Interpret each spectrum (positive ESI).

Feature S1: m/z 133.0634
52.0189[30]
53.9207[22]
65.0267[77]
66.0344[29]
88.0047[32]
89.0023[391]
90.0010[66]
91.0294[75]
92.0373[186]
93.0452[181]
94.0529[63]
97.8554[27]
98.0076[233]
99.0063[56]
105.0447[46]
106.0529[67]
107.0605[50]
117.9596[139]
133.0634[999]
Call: Losses from the precursor: HCN to 106.0529. RT 7.8 min.

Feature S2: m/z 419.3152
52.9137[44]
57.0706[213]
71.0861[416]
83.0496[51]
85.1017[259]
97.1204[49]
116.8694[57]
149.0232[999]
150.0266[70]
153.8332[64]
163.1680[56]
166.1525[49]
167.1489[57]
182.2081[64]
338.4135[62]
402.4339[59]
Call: Formula candidates: C26H43O4+ (43% of fragment height). Top candidate: [M+H]+ of C26H42O4. If C26H43O4+: fragment formulas: 149.0232 C8H5O3+, 85.1017 C6H13+, 83.0496 C5H7O+, 71.0861 C5H11+, 57.0706 C4H9+. RT 7.8 min.

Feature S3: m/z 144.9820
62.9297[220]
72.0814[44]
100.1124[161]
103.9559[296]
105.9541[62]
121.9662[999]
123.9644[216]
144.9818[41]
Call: Likely inorganic or metal-containing ion. RT 7.9 min.

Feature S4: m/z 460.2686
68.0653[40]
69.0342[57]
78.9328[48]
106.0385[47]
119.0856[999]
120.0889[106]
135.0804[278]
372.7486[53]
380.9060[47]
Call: Tentative composition C26H38NO6+. This scan alone may not settle the call. RT 7.9 min.
Annotated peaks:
  69.0342 C4H5O+
  119.0856 C9H11+
  135.0804 C9H11O+

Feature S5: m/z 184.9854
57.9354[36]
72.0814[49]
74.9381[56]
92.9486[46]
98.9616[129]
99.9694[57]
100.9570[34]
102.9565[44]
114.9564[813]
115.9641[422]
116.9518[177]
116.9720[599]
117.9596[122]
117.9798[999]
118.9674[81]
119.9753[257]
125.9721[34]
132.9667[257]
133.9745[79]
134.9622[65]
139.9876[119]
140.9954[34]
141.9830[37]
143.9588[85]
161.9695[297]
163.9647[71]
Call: Likely inorganic or metal-containing ion. This scan alone may not settle the call. RT 7.9 min.

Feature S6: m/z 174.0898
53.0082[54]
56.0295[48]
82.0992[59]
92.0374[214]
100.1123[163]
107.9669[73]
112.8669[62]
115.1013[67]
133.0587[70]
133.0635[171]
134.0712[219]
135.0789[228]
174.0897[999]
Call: No confident match or formula. RT 7.9 min.

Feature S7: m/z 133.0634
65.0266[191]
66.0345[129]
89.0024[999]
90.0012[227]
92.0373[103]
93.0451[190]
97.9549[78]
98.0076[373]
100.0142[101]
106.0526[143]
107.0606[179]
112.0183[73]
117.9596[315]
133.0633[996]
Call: Losses from the precursor: HCN to 106.0526. RT 7.9 min.

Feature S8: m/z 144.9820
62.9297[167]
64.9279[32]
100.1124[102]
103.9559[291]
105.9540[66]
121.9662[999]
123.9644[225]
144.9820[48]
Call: Likely inorganic or metal-containing ion. RT 8.0 min.

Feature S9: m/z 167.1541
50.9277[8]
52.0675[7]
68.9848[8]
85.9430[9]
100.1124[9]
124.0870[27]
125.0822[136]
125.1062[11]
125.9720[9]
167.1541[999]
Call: Unknown. RT 8.1 min.

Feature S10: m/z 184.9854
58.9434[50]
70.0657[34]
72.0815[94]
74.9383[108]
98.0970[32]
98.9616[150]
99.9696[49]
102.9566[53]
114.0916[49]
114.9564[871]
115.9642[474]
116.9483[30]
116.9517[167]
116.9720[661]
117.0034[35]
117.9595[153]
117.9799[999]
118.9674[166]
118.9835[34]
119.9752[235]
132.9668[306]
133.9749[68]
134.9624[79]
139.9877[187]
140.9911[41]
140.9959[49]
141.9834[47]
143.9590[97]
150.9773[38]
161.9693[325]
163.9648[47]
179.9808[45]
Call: Likely inorganic or metal-containing ion. This scan alone may not settle the call. RT 8.1 min.

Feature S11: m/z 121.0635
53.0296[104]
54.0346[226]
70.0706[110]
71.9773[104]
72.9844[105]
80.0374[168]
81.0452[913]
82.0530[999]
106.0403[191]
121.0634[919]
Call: No annotation. RT 8.1 min.

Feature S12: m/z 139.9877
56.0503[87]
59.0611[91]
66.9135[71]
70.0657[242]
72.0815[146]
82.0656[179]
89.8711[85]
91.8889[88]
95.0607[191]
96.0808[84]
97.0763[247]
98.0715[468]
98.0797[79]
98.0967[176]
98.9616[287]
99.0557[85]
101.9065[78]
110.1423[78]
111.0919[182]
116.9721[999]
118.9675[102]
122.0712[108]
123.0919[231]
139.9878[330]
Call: Likely inorganic or metal-containing ion. This scan alone may not settle the call. RT 8.1 min.

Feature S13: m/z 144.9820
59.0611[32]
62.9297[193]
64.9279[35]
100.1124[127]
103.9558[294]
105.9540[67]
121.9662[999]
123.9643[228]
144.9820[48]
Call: Likely inorganic or metal-containing ion. RT 8.2 min.

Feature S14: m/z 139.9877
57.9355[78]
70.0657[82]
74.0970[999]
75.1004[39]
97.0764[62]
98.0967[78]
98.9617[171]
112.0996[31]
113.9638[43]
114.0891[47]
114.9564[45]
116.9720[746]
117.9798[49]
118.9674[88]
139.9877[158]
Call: Likely inorganic or metal-containing ion. RT 8.3 min.

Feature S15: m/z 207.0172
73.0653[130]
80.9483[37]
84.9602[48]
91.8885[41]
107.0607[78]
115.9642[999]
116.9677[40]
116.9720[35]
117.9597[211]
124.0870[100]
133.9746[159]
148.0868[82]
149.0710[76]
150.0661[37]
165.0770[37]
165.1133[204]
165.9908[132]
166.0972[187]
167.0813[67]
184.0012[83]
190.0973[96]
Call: Likely inorganic or metal-containing ion. This scan alone may not settle the call. RT 8.3 min.

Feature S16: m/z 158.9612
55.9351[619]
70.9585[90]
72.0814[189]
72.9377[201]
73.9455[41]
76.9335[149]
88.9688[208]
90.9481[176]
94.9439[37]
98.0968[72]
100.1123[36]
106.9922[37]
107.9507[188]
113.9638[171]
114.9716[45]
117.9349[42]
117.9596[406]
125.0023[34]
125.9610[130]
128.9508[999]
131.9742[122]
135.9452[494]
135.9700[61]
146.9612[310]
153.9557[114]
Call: Likely inorganic or metal-containing ion. RT 8.3 min.

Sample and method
Mass spectrometer: Q Exactive
Study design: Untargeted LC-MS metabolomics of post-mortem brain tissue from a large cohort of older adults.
Run type: blank
Project: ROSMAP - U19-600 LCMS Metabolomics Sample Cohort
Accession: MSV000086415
